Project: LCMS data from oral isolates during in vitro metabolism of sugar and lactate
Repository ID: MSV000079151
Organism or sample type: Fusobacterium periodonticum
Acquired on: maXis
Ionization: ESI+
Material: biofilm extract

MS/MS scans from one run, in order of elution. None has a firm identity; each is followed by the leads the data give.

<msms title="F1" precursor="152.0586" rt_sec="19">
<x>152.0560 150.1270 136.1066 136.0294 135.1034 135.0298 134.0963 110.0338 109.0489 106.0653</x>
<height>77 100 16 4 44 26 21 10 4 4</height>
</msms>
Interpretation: The ion is C5H6N5O+. Some main peaks are unassigned, so the spectrum may be mixed.

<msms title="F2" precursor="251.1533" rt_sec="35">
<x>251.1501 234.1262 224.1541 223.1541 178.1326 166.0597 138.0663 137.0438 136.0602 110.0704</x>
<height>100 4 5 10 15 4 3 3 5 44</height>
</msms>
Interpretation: Likely formula C12H18N4O2 ([M+H]+, ion C12H19N4O2+). A better scan would help confirm this. (p = 0.72).
Peak formulas, by exact mass: 251.1501 C12H19N4O2+ precursor; 223.1541 C11H19N4O+ (loss of CO); 178.1326 C10H16N3+ (loss of C2H3NO2); 166.0597 C7H8N3O2+ (loss of C5H11N); 138.0663 C6H8N3O+ (loss of C6H11NO); 137.0438 C5H5N4O+ (loss of C7H14O); 110.0704 C5H8N3+ (loss of C7H11NO2)

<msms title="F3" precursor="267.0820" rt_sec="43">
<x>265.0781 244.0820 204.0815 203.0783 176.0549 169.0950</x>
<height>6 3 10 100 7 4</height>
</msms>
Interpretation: Ion formula probably C10H16N2NaO3S+. (p = 0.70).
Possible structures for C10H16N2O3S [M+Na]+ (probability): Cyclo(L-Pro-OMet), C[S+]([O-])CCC1NC(=O)C2CCCN2C1=O (41%); other (59%)
Peak formulas, by exact mass: 203.0783 C9H12N2NaO2+ (loss of CH4OS)

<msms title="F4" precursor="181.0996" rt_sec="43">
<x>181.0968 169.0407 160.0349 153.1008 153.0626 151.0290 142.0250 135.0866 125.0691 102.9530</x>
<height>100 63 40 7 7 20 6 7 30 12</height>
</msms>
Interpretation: Ion formula probably C9H13N2O2+. A better scan would help confirm this. Some main peaks are unassigned, so the spectrum may be mixed.

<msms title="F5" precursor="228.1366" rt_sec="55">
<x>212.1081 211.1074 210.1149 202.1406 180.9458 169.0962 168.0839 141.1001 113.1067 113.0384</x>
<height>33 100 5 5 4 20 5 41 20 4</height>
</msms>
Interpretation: Likely formula C10H17N3O3 ([M+H]+, ion C10H18N3O3+). A better scan would help confirm this. (p = 0.84).
Possible structures for C10H17N3O3 [M+H]+ (probability): Cordycedipeptide A, CCC(C)C1NC(=O)C(CC(N)=O)NC1=O (35%); CC(C)CC1NC(=O)C(CC(N)=O)NC1=O (18%); other (47%)
Peak formulas, by exact mass: 211.1074 C10H15N2O3+ (loss of NH3); 169.0962 C8H13N2O2+ (loss of C2H5NO); 141.1001 C7H13N2O+ (loss of C3H5NO2); 113.1067 C6H13N2+ (loss of C4H5NO3); 113.0384 C9H5+ (loss of CH13N3O3)

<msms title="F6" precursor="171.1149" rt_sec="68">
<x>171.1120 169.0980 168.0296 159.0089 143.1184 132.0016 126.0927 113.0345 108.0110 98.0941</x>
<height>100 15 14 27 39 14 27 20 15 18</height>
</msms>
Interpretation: Ion formula probably C8H15N2O2+. A better scan would help confirm this.

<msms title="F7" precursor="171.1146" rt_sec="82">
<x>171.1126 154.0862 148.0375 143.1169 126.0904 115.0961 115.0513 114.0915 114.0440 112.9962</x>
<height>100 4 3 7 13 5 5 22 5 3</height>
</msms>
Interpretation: Ion formula probably C8H15N2O2+. (p = 0.59).
Possible structures for C8H14N2O2 [M+H]+ (probability): 2-methyl-5-propan-2-yl-2,5-dihydropyrazine-3,6-diol, CC1N=C(O)C(C(C)C)N=C1O (15%); Levetiracetam, CCC(C(N)=O)N1CCCC1=O (14%); other (71%)
Peak formulas, by exact mass: 171.1126 C8H15N2O2+ precursor; 154.0862 C8H12NO2+ (loss of NH3); 143.1169 C7H15N2O+ (loss of CO); 126.0904 C7H12NO+ (loss of CH3NO); 115.0513 C4H7N2O2+ (loss of C4H8); 114.0915 C6H12NO+ (loss of C2H3NO)

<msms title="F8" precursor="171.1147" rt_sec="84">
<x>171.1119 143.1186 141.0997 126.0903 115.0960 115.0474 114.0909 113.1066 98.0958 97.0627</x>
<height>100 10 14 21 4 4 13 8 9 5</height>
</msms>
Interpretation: Ion formula probably C8H15N2O2+. (p = 0.86).
Possible structures for C8H14N2O2 [M+H]+ (probability): Levetiracetam, CCC(C(N)=O)N1CCCC1=O (26%); 2-methyl-5-propan-2-yl-2,5-dihydropyrazine-3,6-diol, CC1N=C(O)C(C(C)C)N=C1O (10%); other (64%)
Peak formulas, by exact mass: 171.1119 C8H15N2O2+ precursor; 143.1186 C7H15N2O+ (loss of CO); 126.0903 C7H12NO+ (loss of CH3NO); 114.0909 C6H12NO+ (loss of C2H3NO); 113.1066 C6H13N2+ (loss of C2H2O2); 98.0958 C6H12N+ (loss of C2H3NO2); 97.0627 C6H9O+ (loss of C2H6N2O)

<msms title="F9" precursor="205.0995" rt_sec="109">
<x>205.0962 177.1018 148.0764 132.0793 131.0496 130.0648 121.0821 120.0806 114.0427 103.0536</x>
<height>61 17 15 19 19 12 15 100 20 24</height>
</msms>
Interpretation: [M+H]+ of C11H12N2O2; a weak lead is O=C1CNC(=O)C(Cc2ccccc2)N1 or something close to it. (p = 0.53).
Possible structures for C11H12N2O2 [M+H]+ (probability): O=C1CNC(=O)C(Cc2ccccc2)N1 (53%); other (47%)
Peak formulas, by exact mass: 205.0962 C11H13N2O2+ precursor; 177.1018 C10H13N2O+ (loss of CO); 148.0764 C9H10NO+ (loss of C2H3NO); 132.0793 C9H10N+ (loss of C2H3NO2); 131.0496 C9H7O+ (loss of C2H6N2O); 130.0648 C9H8N+ (loss of C2H5NO2); 120.0806 C8H10N+ (loss of C3H3NO2); 103.0536 C8H7+ (loss of C3H6N2O2)

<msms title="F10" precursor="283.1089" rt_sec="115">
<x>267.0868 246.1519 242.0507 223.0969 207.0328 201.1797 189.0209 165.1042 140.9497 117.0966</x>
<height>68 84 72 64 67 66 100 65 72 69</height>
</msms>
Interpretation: Ion formula probably C14H16N2NaO3+. This ion alone may not settle the call.

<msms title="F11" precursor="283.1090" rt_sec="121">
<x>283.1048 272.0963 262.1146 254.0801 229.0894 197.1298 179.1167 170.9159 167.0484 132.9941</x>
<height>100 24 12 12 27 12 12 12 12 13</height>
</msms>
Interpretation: The ion is C14H16N2NaO3+. This ion alone may not settle the call.

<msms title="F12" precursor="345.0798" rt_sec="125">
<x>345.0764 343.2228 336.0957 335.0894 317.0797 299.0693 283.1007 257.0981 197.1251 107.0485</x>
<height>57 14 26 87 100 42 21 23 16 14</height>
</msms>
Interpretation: Ion formula probably C21H13O5+. This ion alone may not settle the call.

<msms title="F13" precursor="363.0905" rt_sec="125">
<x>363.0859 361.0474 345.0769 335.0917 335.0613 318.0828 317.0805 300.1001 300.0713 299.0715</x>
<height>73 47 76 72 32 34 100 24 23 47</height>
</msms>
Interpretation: Ion formula probably C21H15O6+. A better scan would help confirm this. Some main peaks are unassigned, so the spectrum may be mixed.

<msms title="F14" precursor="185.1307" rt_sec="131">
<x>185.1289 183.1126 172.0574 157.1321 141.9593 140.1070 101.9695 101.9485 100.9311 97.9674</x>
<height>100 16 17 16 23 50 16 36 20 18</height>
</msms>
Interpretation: Ion formula probably C9H17N2O2+. A better scan would help confirm this. Some main peaks are unassigned, so the spectrum may be mixed.

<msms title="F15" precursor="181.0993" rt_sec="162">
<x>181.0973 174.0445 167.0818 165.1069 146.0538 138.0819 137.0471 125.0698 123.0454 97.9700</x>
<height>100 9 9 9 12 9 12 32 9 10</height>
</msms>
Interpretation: Ion formula probably C9H13N2O2+. A better scan would help confirm this.
